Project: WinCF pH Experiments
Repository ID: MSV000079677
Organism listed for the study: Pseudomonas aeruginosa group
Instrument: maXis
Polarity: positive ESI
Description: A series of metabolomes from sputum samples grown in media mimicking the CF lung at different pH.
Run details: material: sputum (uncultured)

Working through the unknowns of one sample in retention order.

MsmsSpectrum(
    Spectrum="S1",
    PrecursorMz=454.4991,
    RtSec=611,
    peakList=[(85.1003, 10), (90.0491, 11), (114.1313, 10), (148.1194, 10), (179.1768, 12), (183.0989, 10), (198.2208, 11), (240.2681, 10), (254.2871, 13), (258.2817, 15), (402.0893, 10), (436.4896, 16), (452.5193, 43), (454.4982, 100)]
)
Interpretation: Best ion formula, uncertain: C30H64NO+. A better scan would help confirm this.

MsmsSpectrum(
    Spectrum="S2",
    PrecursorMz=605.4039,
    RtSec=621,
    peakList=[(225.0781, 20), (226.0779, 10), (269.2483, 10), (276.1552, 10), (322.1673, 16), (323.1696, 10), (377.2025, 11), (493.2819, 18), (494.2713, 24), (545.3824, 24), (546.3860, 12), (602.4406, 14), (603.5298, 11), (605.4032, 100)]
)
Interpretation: Best ion formula, uncertain: C33H58NaO8+. This ion alone may not settle the call.

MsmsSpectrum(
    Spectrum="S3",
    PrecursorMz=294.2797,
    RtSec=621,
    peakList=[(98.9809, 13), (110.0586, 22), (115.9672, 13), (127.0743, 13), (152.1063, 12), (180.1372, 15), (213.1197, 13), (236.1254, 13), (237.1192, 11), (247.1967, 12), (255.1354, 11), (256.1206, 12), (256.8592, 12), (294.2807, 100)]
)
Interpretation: Best ion formula, uncertain: C19H36NO+.
